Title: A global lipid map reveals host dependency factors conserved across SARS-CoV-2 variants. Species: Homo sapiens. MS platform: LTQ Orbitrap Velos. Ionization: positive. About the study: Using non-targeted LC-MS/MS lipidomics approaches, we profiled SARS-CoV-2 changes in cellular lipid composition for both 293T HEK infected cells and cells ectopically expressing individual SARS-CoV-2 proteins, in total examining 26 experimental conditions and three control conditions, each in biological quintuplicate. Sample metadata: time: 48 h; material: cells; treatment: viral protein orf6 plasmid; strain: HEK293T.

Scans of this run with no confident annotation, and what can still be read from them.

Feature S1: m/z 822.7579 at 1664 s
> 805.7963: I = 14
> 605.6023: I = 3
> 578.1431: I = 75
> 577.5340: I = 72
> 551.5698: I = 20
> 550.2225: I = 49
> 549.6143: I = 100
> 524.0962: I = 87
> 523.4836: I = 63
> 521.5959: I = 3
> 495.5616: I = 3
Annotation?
Composition C51H100NO6+; not identified further. A better scan would help confirm this. Some main peaks are unassigned, so the spectrum may be mixed.

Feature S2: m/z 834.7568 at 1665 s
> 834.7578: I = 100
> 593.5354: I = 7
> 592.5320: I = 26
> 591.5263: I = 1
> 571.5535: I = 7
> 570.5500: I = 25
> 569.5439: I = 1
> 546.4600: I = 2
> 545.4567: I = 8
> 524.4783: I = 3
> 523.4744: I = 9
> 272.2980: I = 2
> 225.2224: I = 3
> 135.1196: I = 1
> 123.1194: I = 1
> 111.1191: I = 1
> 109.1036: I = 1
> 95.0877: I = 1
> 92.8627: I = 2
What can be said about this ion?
Ion formula probably C52H100NO6+. A better scan would help confirm this.

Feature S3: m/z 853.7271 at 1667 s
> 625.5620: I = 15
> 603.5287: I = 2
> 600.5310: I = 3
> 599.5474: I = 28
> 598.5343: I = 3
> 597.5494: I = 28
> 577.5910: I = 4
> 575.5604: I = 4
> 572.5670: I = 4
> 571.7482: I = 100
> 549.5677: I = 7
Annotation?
Composition C53H98NaO6+; not identified further. A better scan would help confirm this. Some main peaks are unassigned, so the spectrum may be mixed.

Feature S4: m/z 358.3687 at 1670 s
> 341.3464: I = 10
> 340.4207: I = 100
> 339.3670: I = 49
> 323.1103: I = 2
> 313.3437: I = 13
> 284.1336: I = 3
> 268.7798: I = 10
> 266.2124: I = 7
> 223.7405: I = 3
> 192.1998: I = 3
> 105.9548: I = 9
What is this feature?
Ion formula probably C22H48NO2+.

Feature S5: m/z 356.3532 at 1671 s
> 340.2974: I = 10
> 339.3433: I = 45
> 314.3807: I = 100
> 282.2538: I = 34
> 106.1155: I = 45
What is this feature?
Composition C22H46NO2+; not identified further.

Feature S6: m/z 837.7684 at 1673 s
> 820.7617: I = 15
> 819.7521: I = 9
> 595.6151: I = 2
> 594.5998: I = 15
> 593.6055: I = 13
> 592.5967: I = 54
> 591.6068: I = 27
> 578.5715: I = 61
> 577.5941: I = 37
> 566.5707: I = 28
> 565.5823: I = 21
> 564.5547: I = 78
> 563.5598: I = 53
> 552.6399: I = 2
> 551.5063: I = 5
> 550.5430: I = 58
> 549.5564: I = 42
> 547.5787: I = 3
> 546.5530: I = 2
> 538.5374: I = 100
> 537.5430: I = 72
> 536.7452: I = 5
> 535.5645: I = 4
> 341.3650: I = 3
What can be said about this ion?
Ion formula probably C51H101N2O6+. Another ion of the same compound would help confirm this.

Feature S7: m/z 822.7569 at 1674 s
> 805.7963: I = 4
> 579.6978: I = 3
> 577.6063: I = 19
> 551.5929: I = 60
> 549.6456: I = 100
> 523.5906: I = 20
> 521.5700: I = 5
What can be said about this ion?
Ion formula probably C51H100NO6+. A better scan would help confirm this.

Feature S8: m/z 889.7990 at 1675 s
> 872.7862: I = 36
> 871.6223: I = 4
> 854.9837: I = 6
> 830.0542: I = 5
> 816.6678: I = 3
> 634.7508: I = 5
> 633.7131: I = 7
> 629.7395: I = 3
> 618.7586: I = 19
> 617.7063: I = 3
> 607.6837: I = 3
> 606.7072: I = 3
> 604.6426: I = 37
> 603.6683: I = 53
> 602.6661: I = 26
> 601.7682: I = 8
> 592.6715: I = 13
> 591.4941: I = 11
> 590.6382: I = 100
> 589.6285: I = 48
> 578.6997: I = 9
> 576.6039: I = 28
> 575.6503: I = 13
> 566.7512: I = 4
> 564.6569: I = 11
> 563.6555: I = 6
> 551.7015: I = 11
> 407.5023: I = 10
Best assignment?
Ion formula probably C55H105N2O6+. Another ion of the same compound would help confirm this.
Assigned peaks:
- 604.6426 C41H82NO+
- 589.6285 C41H81O+
- 575.6503 C41H83+

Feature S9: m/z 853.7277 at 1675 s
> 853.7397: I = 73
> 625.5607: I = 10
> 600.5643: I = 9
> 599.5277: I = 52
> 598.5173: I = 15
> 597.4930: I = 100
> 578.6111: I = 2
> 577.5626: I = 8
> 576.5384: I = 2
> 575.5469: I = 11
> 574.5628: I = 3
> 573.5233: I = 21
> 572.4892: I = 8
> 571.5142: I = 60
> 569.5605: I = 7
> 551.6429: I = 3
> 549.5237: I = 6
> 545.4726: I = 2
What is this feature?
Composition C53H98NaO6+; not identified further. A better scan would help confirm this.

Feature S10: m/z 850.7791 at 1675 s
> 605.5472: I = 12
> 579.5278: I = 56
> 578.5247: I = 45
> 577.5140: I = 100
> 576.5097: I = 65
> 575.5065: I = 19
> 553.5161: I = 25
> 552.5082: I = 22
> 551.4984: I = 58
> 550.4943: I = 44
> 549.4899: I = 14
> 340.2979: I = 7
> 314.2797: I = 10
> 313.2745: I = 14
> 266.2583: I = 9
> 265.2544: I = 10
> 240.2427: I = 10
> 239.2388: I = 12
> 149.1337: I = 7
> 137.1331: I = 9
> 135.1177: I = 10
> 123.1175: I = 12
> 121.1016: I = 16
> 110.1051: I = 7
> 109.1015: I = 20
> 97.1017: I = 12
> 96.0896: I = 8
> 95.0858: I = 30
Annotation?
Ion formula probably C53H102NO6+. What was isolated is the M+2 isotope of that ion.

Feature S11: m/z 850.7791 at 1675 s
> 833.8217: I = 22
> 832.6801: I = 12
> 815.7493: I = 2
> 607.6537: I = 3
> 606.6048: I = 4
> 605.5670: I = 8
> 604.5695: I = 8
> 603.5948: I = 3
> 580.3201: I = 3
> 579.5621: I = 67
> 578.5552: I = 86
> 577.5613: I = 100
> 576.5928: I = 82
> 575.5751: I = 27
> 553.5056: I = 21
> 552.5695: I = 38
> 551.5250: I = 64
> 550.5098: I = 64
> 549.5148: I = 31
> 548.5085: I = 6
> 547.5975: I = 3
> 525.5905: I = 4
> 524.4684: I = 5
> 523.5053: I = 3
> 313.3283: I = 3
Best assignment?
Ion formula probably C53H102NO6+. What was isolated is the M+2 isotope of that ion.

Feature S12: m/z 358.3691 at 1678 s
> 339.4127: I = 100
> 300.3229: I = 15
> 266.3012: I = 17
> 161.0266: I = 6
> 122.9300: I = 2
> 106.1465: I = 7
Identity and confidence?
Ion formula probably C22H48NO2+. Some main peaks are unassigned, so the spectrum may be mixed.

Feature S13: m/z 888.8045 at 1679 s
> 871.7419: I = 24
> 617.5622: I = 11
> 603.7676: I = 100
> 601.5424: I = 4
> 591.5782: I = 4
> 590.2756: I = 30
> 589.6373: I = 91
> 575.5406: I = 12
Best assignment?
Ion formula probably C56H106NO6+.

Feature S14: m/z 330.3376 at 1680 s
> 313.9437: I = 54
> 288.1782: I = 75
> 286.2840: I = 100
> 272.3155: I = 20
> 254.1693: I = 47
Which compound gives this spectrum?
Composition C20H44NO2+; not identified further. Some main peaks are unassigned, so the spectrum may be mixed.

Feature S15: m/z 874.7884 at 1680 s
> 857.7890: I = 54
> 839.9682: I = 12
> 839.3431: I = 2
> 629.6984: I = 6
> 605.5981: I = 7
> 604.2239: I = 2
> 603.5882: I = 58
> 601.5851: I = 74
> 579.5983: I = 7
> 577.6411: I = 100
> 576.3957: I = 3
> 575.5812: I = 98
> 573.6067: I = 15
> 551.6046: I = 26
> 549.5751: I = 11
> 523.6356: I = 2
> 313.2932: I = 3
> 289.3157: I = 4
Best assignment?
Ion formula probably C55H104NO6+.

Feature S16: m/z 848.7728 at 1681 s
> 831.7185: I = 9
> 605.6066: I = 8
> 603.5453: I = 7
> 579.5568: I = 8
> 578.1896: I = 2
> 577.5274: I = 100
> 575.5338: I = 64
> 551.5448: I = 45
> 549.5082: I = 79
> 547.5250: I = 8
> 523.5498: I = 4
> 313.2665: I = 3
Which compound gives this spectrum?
Composition C53H102NO6+; not identified further.

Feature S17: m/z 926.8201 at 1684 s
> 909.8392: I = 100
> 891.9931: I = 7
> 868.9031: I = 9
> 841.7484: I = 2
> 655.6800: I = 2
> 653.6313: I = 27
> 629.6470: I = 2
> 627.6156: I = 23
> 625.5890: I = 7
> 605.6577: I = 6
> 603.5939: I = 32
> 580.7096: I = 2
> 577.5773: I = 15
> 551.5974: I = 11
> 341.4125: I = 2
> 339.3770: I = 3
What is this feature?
Ion formula probably C59H108NO6+.

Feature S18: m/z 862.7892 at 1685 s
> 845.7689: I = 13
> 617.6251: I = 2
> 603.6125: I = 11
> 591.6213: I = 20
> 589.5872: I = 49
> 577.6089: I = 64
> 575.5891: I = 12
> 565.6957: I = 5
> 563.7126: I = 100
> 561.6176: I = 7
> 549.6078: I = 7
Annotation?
Ion formula probably C54H104NO6+.

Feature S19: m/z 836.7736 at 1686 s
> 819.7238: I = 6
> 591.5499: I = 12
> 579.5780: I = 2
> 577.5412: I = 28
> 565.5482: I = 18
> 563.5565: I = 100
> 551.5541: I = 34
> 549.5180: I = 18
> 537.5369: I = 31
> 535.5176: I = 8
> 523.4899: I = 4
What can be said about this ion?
Ion formula probably C52H102NO6+. A better scan would help confirm this.
